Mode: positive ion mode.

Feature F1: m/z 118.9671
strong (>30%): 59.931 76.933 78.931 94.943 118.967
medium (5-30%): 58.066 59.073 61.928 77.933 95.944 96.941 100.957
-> Reads as inorganic or metal-containing ion. Estimated probability 0.80. Elutes at 712 s.

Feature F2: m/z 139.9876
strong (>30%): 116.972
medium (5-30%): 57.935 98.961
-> Reads as inorganic or metal-containing ion. Estimated probability 0.80. Elutes at 710 s.

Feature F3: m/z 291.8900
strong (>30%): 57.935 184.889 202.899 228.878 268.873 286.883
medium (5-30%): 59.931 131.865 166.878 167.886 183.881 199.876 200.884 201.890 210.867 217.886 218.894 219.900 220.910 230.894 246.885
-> Reads as inorganic or metal-containing ion. Estimated probability 0.80. Elutes at 711 s.

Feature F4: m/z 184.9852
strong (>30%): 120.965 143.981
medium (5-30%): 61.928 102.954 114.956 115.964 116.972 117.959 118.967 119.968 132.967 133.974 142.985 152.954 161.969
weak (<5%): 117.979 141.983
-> Reads as inorganic or metal-containing ion. Estimated probability 0.80. Elutes at 710 s.

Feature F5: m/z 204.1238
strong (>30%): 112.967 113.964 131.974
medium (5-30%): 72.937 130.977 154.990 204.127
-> Best ion formula, uncertain: C10H14N5+. The call may need more than this one scan. Much of the strong signal is not assigned to this ion. Elutes at 711 s.

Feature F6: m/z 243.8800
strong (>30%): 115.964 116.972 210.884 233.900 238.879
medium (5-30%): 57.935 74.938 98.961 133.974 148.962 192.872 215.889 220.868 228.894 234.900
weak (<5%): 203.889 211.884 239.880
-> Reads as inorganic or metal-containing ion. Estimated probability 0.80. Elutes at 711 s.

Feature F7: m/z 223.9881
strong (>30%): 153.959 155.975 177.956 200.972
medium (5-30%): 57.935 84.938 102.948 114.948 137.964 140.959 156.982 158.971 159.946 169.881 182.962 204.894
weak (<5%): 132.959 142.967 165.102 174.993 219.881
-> Reads as inorganic or metal-containing ion. Estimated probability 0.80. Elutes at 710 s.

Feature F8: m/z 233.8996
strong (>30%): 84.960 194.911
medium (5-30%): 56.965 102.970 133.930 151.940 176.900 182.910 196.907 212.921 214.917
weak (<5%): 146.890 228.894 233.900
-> Reads as inorganic or metal-containing ion. Estimated probability 0.80. Elutes at 713 s.

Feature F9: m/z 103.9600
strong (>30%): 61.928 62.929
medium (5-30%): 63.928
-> Reads as inorganic or metal-containing ion. Estimated probability 0.80. Elutes at 710 s.

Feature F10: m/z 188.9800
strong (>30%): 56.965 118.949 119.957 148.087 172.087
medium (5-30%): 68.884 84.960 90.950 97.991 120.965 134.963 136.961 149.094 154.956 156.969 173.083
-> Reads as inorganic or metal-containing ion. This scan alone may not settle the call. Estimated probability 0.78. Elutes at 713 s.

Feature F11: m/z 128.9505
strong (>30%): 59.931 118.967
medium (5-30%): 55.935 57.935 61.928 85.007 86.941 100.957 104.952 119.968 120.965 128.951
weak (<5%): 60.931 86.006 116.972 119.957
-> Reads as inorganic or metal-containing ion. Estimated probability 0.80. Elutes at 712 s.

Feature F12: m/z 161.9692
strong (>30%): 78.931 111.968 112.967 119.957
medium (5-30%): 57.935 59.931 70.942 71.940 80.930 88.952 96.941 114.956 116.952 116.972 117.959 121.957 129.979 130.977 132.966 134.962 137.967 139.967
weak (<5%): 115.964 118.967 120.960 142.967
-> Reads as inorganic or metal-containing ion. Estimated probability 0.80. Elutes at 712 s.

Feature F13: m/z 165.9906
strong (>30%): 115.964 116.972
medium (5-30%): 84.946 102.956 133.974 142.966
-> Reads as inorganic or metal-containing ion. Estimated probability 0.80. Elutes at 711 s.

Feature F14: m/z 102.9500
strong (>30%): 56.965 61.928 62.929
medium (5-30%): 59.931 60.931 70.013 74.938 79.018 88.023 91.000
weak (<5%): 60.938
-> Reads as inorganic or metal-containing ion. Estimated probability 0.80. Elutes at 711 s.

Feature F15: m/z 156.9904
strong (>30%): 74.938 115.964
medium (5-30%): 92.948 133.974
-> Reads as inorganic or metal-containing ion. Estimated probability 0.80. Elutes at 711 s.

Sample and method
MS platform: Q Exactive
This injection: run type: blank
Title: ABX 3D Mouse Plates 22-28
MassIVE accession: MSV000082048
